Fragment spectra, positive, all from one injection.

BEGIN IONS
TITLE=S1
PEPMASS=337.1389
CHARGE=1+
173.0965 4 C12H13O+
214.0883 5
227.1069 4 C15H15O2+
273.1246 4 C15H17N2O3+ (loss of CH2O2 + H2O)
274.1086 4 C15H16NO4+ (loss of CH5NO2)
277.1177 5 C14H17N2O4+ (loss of C2H4O2)
291.0965 5
291.1340 8 C15H19N2O4+ (loss of CH2O2)
292.1198 5
293.1515 4
301.1179 10 C16H17N2O4+ (loss of 2 H2O)
319.0910 13
319.1299 28 C16H19N2O5+ (loss of H2O)
337.1401 100 C16H21N2O6+ (precursor)
END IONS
Tentative composition C16H21N2O6+. (p = 0.85). Elutes at 97 s.

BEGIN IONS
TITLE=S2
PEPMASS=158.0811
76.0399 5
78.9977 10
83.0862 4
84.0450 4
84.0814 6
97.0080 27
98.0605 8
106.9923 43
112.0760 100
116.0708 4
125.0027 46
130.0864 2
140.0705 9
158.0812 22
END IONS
Likely formula C7H11NO3 ([M+H]+, ion C7H12NO3+). Some main peaks are unassigned, so the spectrum may be mixed. Elutes at 97 s.

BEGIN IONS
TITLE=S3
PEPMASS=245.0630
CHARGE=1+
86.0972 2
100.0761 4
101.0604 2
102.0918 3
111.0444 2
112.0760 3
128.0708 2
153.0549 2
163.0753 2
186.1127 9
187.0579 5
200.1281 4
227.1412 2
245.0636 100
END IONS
No confident formula. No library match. Elutes at 98 s.

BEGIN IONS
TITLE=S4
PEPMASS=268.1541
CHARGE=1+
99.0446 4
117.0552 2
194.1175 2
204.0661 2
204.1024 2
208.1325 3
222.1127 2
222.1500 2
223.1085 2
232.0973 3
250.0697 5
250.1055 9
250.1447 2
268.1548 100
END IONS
The ion is C14H22NO4+. A better scan would help confirm this. Elutes at 99 s.

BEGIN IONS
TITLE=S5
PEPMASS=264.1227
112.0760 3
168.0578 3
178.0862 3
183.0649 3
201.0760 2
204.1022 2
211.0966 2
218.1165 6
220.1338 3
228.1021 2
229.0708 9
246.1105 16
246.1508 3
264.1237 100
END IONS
The ion is C14H18NO4+. Elutes at 103 s.

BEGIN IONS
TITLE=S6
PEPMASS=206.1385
76.0763 100 C3H10NO+
85.0653 5 C5H9O+
95.0494 6 C6H7O+
102.0553 28 C4H8NO2+
103.0759 6 C5H11O2+
111.0442 4 C6H7O2+ (loss of C3H13NO2)
125.0598 5 C7H9O2+ (loss of C2H11NO2)
153.0909 4 C9H13O2+ (loss of 2 H2O + NH3)
170.1174 23 C9H16NO2+ (loss of 2 H2O)
171.0657 10
188.0702 12
188.1076 9
188.1282 46 C9H18NO3+ (loss of H2O)
206.1382 71 C9H20NO4+ (precursor)
END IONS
[M+H]+ of C9H19NO4, probably Dexpanthenol, CC(C)(CO)C(O)C(=O)NCCCO. Likely class: Fatty Acyls. (p = 0.81). Elutes at 106 s.
Candidates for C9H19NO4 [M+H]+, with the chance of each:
  Dexpanthenol, CC(C)(CO)C(O)C(=O)NCCCO, p=81%
  other, p=19%

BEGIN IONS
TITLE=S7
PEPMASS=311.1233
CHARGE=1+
122.0714 12
136.0758 26 C8H10NO+
165.0552 11 C9H9O3+
182.0820 11 C9H12NO3+
247.1108 17
248.0908 18
265.1187 21 C13H17N2O4+ (loss of CH2O2)
266.1036 11 C13H16NO5+ (loss of CH3NO)
275.1012 16
276.0880 12
293.1134 66 C14H17N2O5+ (loss of H2O)
293.1576 37
294.0942 17
311.1236 100 C14H19N2O6+ (precursor)
END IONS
Likely formula C14H18N2O6 ([M+H]+, ion C14H19N2O6+). (p = 0.71). Elutes at 107 s.

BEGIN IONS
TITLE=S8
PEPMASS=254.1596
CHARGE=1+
87.0446 59 C4H7O2+
89.0602 17 C4H9O2+
99.0445 25 C5H7O2+
103.0394 53 C4H7O3+
117.0548 23 C5H9O3+
163.0965 84 C7H15O4+ (loss of C3H9NO2)
190.0855 11
191.0918 37 C8H15O5+ (loss of C2H9NO)
208.0955 13
209.1020 100 C8H17O6+ (loss of C2H7N)
219.0863 10
236.0546 12
236.0909 39
236.1630 14
END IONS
Likely formula C10H20O6 ([M+NH4]+, ion C10H24NO6+). (p = 0.77). Elutes at 107 s.

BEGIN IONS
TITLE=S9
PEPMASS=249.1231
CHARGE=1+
144.0806 4 C10H10N+
158.0967 8 C11H12N+ (loss of C2H5NO3)
172.0990 5 C11H12N2+•
187.1231 25 C12H15N2+ (loss of CH2O3)
202.0862 6 C12H12NO2+ (loss of CH5NO)
203.1190 5 C12H15N2O+ (loss of CH2O2)
204.1029 2 C12H14NO2+ (loss of CH3NO)
205.1335 2 C12H17N2O+ (loss of CO2)
213.1023 3 C13H13N2O+ (loss of 2 H2O)
231.0763 3
231.1133 24 C13H15N2O2+ (loss of H2O)
231.1499 2
232.1338 3
249.1244 100 C13H17N2O3+ (precursor)
END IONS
Likely formula C13H16N2O3 ([M+H]+, ion C13H17N2O3+). (p = 0.89). Elutes at 108 s.

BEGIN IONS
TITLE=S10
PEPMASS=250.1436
91.0547 2 C7H7+
100.1125 3 C6H14N+
156.0655 2 C7H10NO3+ (loss of C7H10)
158.1176 2 C8H16NO2+ (loss of C6H4O)
169.0858 2 C9H13O3+ (loss of C5H7N)
176.1070 2 C11H14NO+ (loss of C3H6O2)
188.1265 4
204.1026 3 C12H14NO2+ (loss of C2H6O)
204.1384 2 C13H18NO+ (loss of CH2O2)
204.1602 3
206.1178 3 C12H16NO2+ (loss of C2H4O)
232.0965 8
232.1337 7 C14H18NO2+ (loss of H2O)
250.1442 100 C14H20NO3+ (precursor)
END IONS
The ion is C14H20NO3+. (p = 0.90). Elutes at 109 s.

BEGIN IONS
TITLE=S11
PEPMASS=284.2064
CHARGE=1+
87.0445 19 C4H7O2+
89.0602 74 C4H9O2+
99.0445 31 C5H7O2+
103.0394 59 C4H7O3+
103.0757 19 C5H11O2+
117.0549 55 C5H9O3+
133.0861 66 C6H13O3+
221.1020 23
238.1059 12
239.1490 100 C10H23O6+ (loss of C2H7N)
248.0925 11
266.1033 22
266.1413 10
266.1739 12
END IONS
Likely formula C12H26O6 ([M+NH4]+, ion C12H30NO6+). (p = 0.89). Elutes at 109 s.

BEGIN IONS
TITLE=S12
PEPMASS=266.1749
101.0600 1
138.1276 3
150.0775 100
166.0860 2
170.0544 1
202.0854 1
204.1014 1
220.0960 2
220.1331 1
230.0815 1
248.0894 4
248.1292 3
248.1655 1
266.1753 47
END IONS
Tentative composition C15H24NO3+. Some main peaks are unassigned, so the spectrum may be mixed. Elutes at 113 s.

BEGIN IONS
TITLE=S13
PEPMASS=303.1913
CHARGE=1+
84.0450 12 C4H6NO+
95.0497 2 C6H7O+
97.0653 4 C6H9O+
98.0609 2 C5H8NO+
102.0555 8 C4H8NO2+
130.0500 11 C5H8NO3+
148.0606 10 C5H10NO4+
152.0709 2 C8H10NO2+
175.0749 2 C11H11O2+
200.1276 4 C10H18NO3+
221.0827 2
285.0906 2
285.1230 2
303.1932 100 C14H27N2O5+ (precursor)
END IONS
Tentative composition C14H27N2O5+. (p = 0.82). Elutes at 115 s.
Candidates, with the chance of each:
  C[N+](C)(C)CCCCCC(=O)NC(CCC(=O)O)C(=O)O as [M]+ (in silico), p=11%
  2-(octylcarbamoylamino)pentanedioic acid, CCCCCCCCNC(=O)NC(CCC(=O)O)C(=O)O as [M+H]+, p=5%
  other, p=84%

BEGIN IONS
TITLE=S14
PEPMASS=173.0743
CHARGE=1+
84.0814 7 C5H10N+ (loss of C2H3NOS)
86.0969 3
100.0761 3
100.1125 3
113.0237 3
117.0119 22 C3H5N2OS+ (loss of C4H8)
122.0194 4
127.0756 4
127.0867 8 C6H11N2O+ (loss of CH2S)
128.1435 4
145.0430 71 C5H9N2OS+ (loss of C2H4)
150.0142 3
156.0654 3
173.0743 100 C7H13N2OS+ (precursor)
END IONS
Likely formula C7H12N2OS ([M+H]+, ion C7H13N2OS+). (p = 0.90). Elutes at 118 s.

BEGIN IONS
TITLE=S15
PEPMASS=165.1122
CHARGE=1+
83.0498 4
89.0602 40 C4H9O2+ (loss of C3H8O2)
91.0548 4
93.0704 2
95.0495 3
103.0758 100 C5H11O2+ (loss of C2H6O2)
105.0703 3
109.0650 3
119.0856 6
123.0807 3
133.0860 5 C6H13O3+ (loss of CH4O)
136.0759 4
137.0602 4
147.0807 3
END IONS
[M+H]+ of C7H16O4, probably Triethylene glycol monomethyl ether, COCCOCCOCCO. (p = 0.72). Elutes at 125 s.
Candidates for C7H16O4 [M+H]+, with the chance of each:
  Triethylene glycol monomethyl ether, COCCOCCOCCO, p=72%
  other, p=28%

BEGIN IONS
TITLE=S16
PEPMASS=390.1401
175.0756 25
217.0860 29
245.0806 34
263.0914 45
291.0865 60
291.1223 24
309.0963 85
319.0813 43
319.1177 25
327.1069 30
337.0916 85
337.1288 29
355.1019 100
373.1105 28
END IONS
Tentative formulas, best first: C16H24NO10+ 0.20. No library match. Elutes at 129 s.

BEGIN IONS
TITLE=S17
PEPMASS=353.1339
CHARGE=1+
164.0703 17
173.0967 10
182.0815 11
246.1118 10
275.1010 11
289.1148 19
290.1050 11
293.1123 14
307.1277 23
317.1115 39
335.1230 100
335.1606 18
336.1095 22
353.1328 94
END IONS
Tentative composition C16H21N2O7+. Elutes at 130 s.

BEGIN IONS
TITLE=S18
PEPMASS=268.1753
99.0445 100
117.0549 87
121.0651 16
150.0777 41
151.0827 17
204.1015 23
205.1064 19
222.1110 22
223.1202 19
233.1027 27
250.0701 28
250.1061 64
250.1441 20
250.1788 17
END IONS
Tentative composition C11H26NO6+. The call may need more than this one scan. Elutes at 130 s.

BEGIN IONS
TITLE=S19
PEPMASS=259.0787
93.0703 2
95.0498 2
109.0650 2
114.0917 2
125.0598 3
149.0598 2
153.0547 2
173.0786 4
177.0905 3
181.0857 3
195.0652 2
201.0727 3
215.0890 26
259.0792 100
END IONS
Neutral losses: CO2 to 215.0890, C3H2O3 to 173.0786. By mass alone: 109.0650 C7H9O+, 95.0498 C6H7O+, 93.0703 C7H9+. Tentative formulas, best first: C15H15O2S+ 0.32; C9H16NaO7+ 0.17. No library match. Elutes at 132 s.

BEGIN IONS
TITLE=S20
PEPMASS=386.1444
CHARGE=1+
243.1015 21 C15H15O3+
259.0969 26 C15H15O4+
287.0920 34 C16H15O5+ (loss of CH9NO4)
305.1029 65 C16H17O6+ (loss of CH7NO3)
315.0866 24 C17H15O6+ (loss of H9NO3)
315.1234 21
323.1150 39
333.0974 65 C17H17O7+ (loss of 2 H2O + NH3)
333.1339 29
351.0712 26
351.1091 100
368.1355 27 C17H22NO8+ (loss of H2O)
369.1202 55
386.1431 22 C17H24NO9+ (precursor)
END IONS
The ion is C17H24NO9+. (p = 1.00). Elutes at 134 s.

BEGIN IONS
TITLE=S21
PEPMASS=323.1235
124.0758 8 C7H10NO+
173.0959 7 C12H13O+
188.1077 7 C12H14NO+
259.1057 11 C11H17NO6+•
260.0918 9 C14H14NO4+ (loss of CH5NO2)
261.1232 9 C14H17N2O3+ (loss of CH2O3)
277.1175 22
278.1033 7 C14H16NO5+ (loss of CH3NO)
287.1013 13
291.0973 11 C14H15N2O5+ (loss of CH4O)
305.1124 53
305.1499 27
306.0977 11 C15H16NO6+ (loss of NH3)
323.1235 100 C15H19N2O6+ (precursor)
END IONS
The ion is C15H19N2O6+. (p = 0.99). Elutes at 135 s.

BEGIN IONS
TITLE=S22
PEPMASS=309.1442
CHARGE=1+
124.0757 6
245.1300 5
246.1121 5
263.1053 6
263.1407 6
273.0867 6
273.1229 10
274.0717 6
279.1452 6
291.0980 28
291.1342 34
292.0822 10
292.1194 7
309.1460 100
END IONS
The ion is C15H21N2O5+. Elutes at 136 s.

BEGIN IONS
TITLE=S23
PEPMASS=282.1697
99.0445 4 C5H7O2+
192.1021 3 C11H14NO2+ (loss of C4H10O2)
218.0807 3
220.0975 2 C12H14NO3+ (loss of C3H10O)
222.1481 3
236.0910 4
237.1229 3
246.0771 2
246.1113 3
264.0875 8
264.1241 6
264.1606 3 C15H22NO3+ (loss of H2O)
265.1178 4
282.1707 100 C15H24NO4+ (precursor)
END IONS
Likely formula C15H23NO4 ([M+H]+, ion C15H24NO4+). (p = 0.72). Elutes at 139 s.

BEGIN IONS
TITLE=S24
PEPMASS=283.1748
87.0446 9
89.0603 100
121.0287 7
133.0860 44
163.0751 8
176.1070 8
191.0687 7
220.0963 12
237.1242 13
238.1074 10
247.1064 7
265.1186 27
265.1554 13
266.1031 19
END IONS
By mass alone: 133.0860 C6H13O3+, 89.0603 C4H9O2+, 87.0446 C4H7O2+. Tentative formulas, best first: C12H27O7+ 0.41. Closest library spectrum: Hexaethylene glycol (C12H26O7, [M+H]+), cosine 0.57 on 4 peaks; too weak to name it. Elutes at 140 s.

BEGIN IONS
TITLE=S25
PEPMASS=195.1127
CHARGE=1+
89.0603 26
93.0704 3 C7H9+
98.0605 12 C5H8NO+ (loss of C5H7NO)
116.9683 27
121.0651 3 C8H9O+ (loss of C2H6N2O)
133.0861 6
135.0806 3 C9H11O+ (loss of CH4N2O)
136.0759 3 C8H10NO+ (loss of C2H5NO)
149.0594 4 C9H9O2+ (loss of CH6N2)
149.0959 4
150.0912 4 C9H12NO+ (loss of CH3NO)
177.1002 3
178.0860 3 C10H12NO2+ (loss of NH3)
195.1126 100 C10H15N2O2+ (precursor)
END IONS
The ion is C10H15N2O2+. (p = 0.99). Elutes at 143 s.

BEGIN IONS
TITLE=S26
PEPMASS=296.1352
85.0289 1
164.0932 100 C7H10N5+
204.1013 1
232.0975 2
234.1125 1
250.1051 2
260.0898 2
278.1004 7
278.1412 1
279.1339 1
296.1362 20 C12H18N5O4+ (precursor)
END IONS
[M+H]+ of C12H17N5O4; a weak lead is n6-ethyladenosine, CCNc1ncnc2c1ncn2C1OC(CO)C(O)C1O or something close to it. Likely class: Purine nucleosides. (p = 0.65). Elutes at 149 s.
Candidates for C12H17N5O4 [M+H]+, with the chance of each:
  N6,N6-Dimethyladenosine, CN(C)c1ncnc2c1ncn2C1OC(CO)C(O)C1O, p=11%
  n6-ethyladenosine, CCNc1ncnc2c1ncn2C1OC(CO)C(O)C1O, p=7%
  other, p=82%

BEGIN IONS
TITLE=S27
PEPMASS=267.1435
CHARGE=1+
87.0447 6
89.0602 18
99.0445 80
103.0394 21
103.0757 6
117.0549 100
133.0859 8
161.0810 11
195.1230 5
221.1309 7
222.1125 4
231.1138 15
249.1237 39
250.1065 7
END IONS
By mass alone: 161.0810 C7H13O4+, 133.0859 C6H13O3+, 117.0549 C5H9O3+, 103.0757 C5H11O2+, 103.0394 C4H7O3+, 99.0445 C5H7O2+, 89.0602 C4H9O2+. No confident formula. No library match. Elutes at 151 s.

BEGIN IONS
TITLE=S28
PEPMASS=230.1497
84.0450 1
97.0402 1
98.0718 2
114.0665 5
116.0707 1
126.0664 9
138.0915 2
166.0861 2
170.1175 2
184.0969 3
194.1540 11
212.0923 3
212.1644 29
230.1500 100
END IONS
By mass alone: 170.1175 C9H16NO2+, 138.0915 C8H12NO+, 126.0664 C5H8N3O+, 116.0707 C5H10NO2+, 114.0665 C4H8N3O+, 98.0718 C4H8N3+. No confident formula. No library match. Elutes at 154 s.

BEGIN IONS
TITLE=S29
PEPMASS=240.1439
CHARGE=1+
89.0603 86 C4H9O2+
103.0393 12 C4H7O3+
103.0758 20 C5H11O2+
117.0549 100 C5H9O3+
133.0861 49 C6H13O3+
151.0963 8 C6H15O4+ (loss of C3H7NO2)
163.0965 8 C7H15O4+ (loss of C2H7NO2)
177.1123 8 C8H17O4+ (loss of CH5NO2)
194.0806 10
195.1230 88 C8H19O5+ (loss of CH3NO)
204.1015 8
222.0756 14
222.1096 15
223.1181 38 C9H19O6+ (loss of NH3)
END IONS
The ion is C9H22NO6+. Likely class: Carboxylic acids and derivatives. A better scan would help confirm this. (p = 0.98). Elutes at 156 s.

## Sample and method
Source given for the study: environmental samples
Instrument: Q Exactive
Preparation in this study: Seawater (400 mL) solid phase extraction on PPL cartridges, eluted with 100% methanol; reverse phase C18 LC-MS/MS on Q Exactive.
This injection: method: C18 reverse phase, Q Exactive; material: seawater dissolved organic matter; extract: solid phase extraction (PPL), methanol elution; setting: nearshore; depth (m): 12.1
Data set: DOM samples from Aruba 2019
